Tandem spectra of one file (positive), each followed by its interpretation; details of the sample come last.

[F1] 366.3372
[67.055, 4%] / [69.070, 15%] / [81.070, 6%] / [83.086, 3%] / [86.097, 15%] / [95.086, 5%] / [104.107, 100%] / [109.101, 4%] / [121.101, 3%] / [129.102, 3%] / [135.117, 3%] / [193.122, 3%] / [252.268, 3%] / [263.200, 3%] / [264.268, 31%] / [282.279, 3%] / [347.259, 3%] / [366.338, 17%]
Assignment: Tentatively N-[(2S)-1-hydroxypentan-2-yl]octadeca-9,12-dienamide, CCCCCC=CCC=CCCCCCCCC(=O)NC(CO)CCC or a related isomer (C23H43NO2, [M+H]+). Observed at 5.6 min.
Annotated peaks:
  69.070 = C5H9+
  81.070 = C6H9+
  86.097 = C5H12N+
  95.086 = C7H11+
  104.107 = C5H14NO+
  264.268 = C18H34N+ loss of C5H10O2
  366.338 = C23H44NO2+ precursor
Candidates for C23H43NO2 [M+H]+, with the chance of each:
  27% N-[(2S)-1-hydroxypentan-2-yl]octadeca-9,12-dienamide, CCCCCC=CCC=CCCCCCCCC(=O)NC(CO)CCC
  21% CCCCCC=CCC=CCCCCCCCC(=O)NC(CO)C(C)C
  52% something else

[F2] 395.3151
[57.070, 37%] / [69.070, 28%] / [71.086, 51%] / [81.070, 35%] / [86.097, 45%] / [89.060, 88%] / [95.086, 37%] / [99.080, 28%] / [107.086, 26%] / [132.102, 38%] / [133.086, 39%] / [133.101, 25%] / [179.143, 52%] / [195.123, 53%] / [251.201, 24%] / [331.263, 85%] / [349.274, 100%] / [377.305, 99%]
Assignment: Precursor loses H2O to 377.305, C2H6O to 349.274. Low-mass fragments fit 133.101 C10H13+, 107.086 C8H11+, 95.086 C7H11+, 89.060 C4H9O2+, 86.097 C5H12N+, 81.070 C6H9+, 71.086 C5H11+, 69.070 C5H9+, 57.070 C4H9+. Observed at 5.6 min.

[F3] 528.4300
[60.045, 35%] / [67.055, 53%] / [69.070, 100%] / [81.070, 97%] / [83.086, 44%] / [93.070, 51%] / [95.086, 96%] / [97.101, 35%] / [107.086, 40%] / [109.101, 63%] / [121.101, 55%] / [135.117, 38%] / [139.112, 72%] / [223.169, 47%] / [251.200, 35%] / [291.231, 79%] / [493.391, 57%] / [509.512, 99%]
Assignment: Precursor loses H2O + NH3 to 493.391. Low-mass fragments fit 135.117 C10H15+, 109.101 C8H13+, 107.086 C8H11+, 97.101 C7H13+, 95.086 C7H11+, 93.070 C7H9+, 83.086 C6H11+, 81.070 C6H9+, 69.070 C5H9+, 67.055 C5H7+, 60.045 C2H6NO+. Observed at 5.6 min.

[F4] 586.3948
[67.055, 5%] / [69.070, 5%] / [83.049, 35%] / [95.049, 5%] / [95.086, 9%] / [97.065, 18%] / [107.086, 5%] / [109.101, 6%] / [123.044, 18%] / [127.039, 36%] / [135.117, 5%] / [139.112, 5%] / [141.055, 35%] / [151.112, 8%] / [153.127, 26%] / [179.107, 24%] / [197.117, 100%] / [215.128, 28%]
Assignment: Ion C31H56NO9+, likely [M+NH4]+ of C31H52O9; structure open. Observed at 5.7 min.
Annotated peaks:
  67.055 = C5H7+
  69.070 = C5H9+
  83.049 = C5H7O+
  95.049 = C6H7O+
  95.086 = C7H11+
  97.065 = C6H9O+
  107.086 = C8H11+
  109.101 = C8H13+
  123.044 = C7H7O2+
  127.039 = C6H7O3+
  135.117 = C10H15+
  139.112 = C9H15O+
  141.055 = C7H9O3+
  151.112 = C10H15O+
  153.127 = C10H17O+
  179.107 = C11H15O2+
  197.117 = C11H17O3+
  215.128 = C11H19O4+

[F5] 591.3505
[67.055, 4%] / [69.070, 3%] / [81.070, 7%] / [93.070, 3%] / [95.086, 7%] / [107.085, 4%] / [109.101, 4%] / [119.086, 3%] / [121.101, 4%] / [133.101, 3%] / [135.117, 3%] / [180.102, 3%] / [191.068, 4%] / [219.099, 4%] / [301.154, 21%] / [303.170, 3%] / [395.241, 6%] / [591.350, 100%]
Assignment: Ion C31H52NaO9+, likely [M+Na]+ of C31H52O9; structure open. This ion alone may not settle the call. Observed at 5.7 min.
Annotated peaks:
  67.055 = C5H7+
  69.070 = C5H9+
  81.070 = C6H9+
  93.070 = C7H9+
  95.086 = C7H11+
  107.085 = C8H11+
  109.101 = C8H13+
  119.086 = C9H11+
  133.101 = C10H13+
  135.117 = C10H15+
  191.068 = C9H12NaO3+
  219.099 = C11H16NaO3+
  591.350 = C31H52NaO9+ precursor

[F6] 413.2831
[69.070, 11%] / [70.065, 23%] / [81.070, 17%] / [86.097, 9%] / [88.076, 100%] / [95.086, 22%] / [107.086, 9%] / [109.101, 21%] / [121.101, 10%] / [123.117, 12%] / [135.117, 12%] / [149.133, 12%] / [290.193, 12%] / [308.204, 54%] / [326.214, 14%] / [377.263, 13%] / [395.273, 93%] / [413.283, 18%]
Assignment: Tentative composition C22H41N2O3S+. Observed at 5.7 min.
Annotated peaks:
  69.070 = C5H9+
  70.065 = C4H8N+
  81.070 = C6H9+
  86.097 = C5H12N+
  88.076 = C4H10NO+
  95.086 = C7H11+
  107.086 = C8H11+
  109.101 = C8H13+
  123.117 = C9H15+
  135.117 = C10H15+
  149.133 = C11H17+
  308.204 = C18H30NOS+ loss of C4H11NO2
  326.214 = C18H32NO2S+ loss of C4H9NO
  377.263 = C22H37N2OS+ loss of 2 H2O
  395.273 = C22H39N2O2S+ loss of H2O
  413.283 = C22H41N2O3S+ precursor

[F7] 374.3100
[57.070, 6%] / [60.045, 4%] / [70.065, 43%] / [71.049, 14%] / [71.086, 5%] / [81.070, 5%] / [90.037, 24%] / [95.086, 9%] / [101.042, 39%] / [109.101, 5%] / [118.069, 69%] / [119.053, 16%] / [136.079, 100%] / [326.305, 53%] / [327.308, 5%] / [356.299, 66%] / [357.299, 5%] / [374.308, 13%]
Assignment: Candidate ion formulas, none certain: C21H44NO2S+ 0.60. The first would be C21H43NO2S as [M+H]+. Under C21H44NO2S+: assigned ions: 356.299 C21H42NOS+, 326.305 C20H40NO2+, 136.079 C5H14NOS+, 119.053 C5H11OS+, 118.069 C5H12NS+, 109.101 C8H13+, 101.042 C5H9S+, 95.086 C7H11+, 90.037 C3H8NS+, 81.070 C6H9+, 71.086 C5H11+, 71.049 C4H7O+, 70.065 C4H8N+, 60.045 C2H6NO+, 57.070 C4H9+. Precursor loses H2O to 356.299, CH4S to 326.305. Observed at 5.7 min.

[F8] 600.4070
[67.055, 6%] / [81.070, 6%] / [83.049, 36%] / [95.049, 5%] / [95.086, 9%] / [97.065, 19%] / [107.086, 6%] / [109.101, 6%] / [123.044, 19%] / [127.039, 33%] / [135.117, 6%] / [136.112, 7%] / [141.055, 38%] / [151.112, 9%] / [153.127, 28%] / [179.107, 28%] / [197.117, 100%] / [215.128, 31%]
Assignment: Candidate ion formulas, none certain: C39H54NO4+ 0.11. Low-mass fragments fit 136.112 C9H14N+, 135.117 C10H15+, 109.101 C8H13+, 107.086 C8H11+, 95.086 C7H11+, 81.070 C6H9+, 67.055 C5H7+. Observed at 5.7 min.

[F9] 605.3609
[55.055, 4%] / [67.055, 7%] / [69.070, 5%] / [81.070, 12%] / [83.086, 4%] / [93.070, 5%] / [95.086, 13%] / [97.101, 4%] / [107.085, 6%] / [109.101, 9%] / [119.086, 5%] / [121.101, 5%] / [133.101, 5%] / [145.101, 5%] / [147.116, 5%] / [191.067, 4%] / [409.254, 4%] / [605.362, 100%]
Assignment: Low-mass fragments fit 147.116 C11H15+, 145.101 C11H13+, 133.101 C10H13+, 119.086 C9H11+, 109.101 C8H13+, 107.085 C8H11+, 97.101 C7H13+, 95.086 C7H11+, 93.070 C7H9+, 83.086 C6H11+, 81.070 C6H9+, 69.070 C5H9+, 67.055 C5H7+, 55.055 C4H7+. Observed at 5.7 min.

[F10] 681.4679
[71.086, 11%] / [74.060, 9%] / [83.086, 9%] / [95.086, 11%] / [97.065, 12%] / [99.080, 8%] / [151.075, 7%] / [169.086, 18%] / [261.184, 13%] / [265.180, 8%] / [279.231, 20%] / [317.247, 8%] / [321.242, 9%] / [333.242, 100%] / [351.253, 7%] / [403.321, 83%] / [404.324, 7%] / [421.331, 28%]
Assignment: Candidate ion formulas, none certain: C37H65N2O9+ 0.11. Low-mass fragments fit 95.086 C7H11+, 83.086 C6H11+, 74.060 C3H8NO+, 71.086 C5H11+. Observed at 5.7 min.

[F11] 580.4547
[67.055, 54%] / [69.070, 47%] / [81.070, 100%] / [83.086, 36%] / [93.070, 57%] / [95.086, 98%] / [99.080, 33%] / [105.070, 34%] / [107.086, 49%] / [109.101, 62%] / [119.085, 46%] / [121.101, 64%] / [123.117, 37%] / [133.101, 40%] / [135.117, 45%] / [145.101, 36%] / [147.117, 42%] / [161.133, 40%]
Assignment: Tentative composition C32H63NNaO6+. This ion alone may not settle the call. Observed at 5.7 min.
Annotated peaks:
  67.055 = C5H7+
  69.070 = C5H9+
  81.070 = C6H9+
  83.086 = C6H11+
  93.070 = C7H9+
  95.086 = C7H11+
  99.080 = C6H11O+
  105.070 = C8H9+
  107.086 = C8H11+
  109.101 = C8H13+
  119.085 = C9H11+
  123.117 = C9H15+
  133.101 = C10H13+
  135.117 = C10H15+
  145.101 = C11H13+
  147.117 = C11H15+
  161.133 = C12H17+

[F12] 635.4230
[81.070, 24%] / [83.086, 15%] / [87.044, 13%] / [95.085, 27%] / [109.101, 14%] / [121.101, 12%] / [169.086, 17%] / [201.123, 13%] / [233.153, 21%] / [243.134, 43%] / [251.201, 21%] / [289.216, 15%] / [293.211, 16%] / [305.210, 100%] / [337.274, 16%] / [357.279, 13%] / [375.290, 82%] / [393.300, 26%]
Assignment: Low-mass fragments fit 109.101 C8H13+, 95.085 C7H11+, 87.044 C4H7O2+, 83.086 C6H11+, 81.070 C6H9+. Observed at 5.7 min.

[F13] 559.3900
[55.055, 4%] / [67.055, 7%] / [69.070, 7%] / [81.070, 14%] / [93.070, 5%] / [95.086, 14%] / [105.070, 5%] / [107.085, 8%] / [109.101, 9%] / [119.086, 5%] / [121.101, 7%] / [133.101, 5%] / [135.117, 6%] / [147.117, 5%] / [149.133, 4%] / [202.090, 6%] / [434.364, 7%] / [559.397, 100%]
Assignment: Candidate ion formulas, none certain: C36H51N2O3+ 0.48. Low-mass fragments fit 149.133 C11H17+, 147.117 C11H15+, 135.117 C10H15+, 133.101 C10H13+, 119.086 C9H11+, 109.101 C8H13+, 107.085 C8H11+, 105.070 C8H9+, 95.086 C7H11+, 93.070 C7H9+, 81.070 C6H9+, 69.070 C5H9+, 67.055 C5H7+, 55.055 C4H7+. Observed at 5.8 min.

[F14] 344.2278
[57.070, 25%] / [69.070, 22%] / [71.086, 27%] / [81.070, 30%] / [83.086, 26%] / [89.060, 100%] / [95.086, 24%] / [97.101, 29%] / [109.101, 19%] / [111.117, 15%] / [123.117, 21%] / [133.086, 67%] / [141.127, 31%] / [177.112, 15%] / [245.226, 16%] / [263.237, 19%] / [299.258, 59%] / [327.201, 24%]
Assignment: Tentative composition C14H34NO8+. Observed at 5.8 min.
Annotated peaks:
  57.070 = C4H9+
  69.070 = C5H9+
  71.086 = C5H11+
  81.070 = C6H9+
  83.086 = C6H11+
  89.060 = C4H9O2+
  95.086 = C7H11+
  97.101 = C7H13+
  109.101 = C8H13+
  111.117 = C8H15+
  123.117 = C9H15+
  133.086 = C6H13O3+
  141.127 = C9H17O+
  177.112 = C8H17O4+ loss of C6H17NO4
  327.201 = C14H31O8+ loss of NH3
Candidates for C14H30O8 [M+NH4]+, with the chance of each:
  30% heptaethylene glycol, OCCOCCOCCOCCOCCOCCOCCO
  70% something else

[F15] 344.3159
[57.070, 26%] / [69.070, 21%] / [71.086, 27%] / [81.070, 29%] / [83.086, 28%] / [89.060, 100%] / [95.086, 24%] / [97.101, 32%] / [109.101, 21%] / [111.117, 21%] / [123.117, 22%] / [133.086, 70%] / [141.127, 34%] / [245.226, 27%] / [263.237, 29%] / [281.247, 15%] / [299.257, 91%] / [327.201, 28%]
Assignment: Ion C20H42NO3+, likely [M+NH4]+ of C20H38O3; structure open. Observed at 5.8 min.
Annotated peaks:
  57.070 = C4H9+
  69.070 = C5H9+
  71.086 = C5H11+
  81.070 = C6H9+
  83.086 = C6H11+
  95.086 = C7H11+
  97.101 = C7H13+
  109.101 = C8H13+
  111.117 = C8H15+
  123.117 = C9H15+
  141.127 = C9H17O+
  245.226 = C18H29+ loss of C2H13NO3
  263.237 = C18H31O+ loss of C2H11NO2
  281.247 = C18H33O2+ loss of C2H9NO
  299.257 = C18H35O3+ loss of C2H7N

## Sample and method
Source: Homo sapiens
MS platform: Q Exactive
Method: C18 positive ESI, Q Exactive
Material: feces
Clinical group: healthy
Extract: ethanol-water (9:1)
Dataset: Amerindians UrbanizationGradient
MassIVE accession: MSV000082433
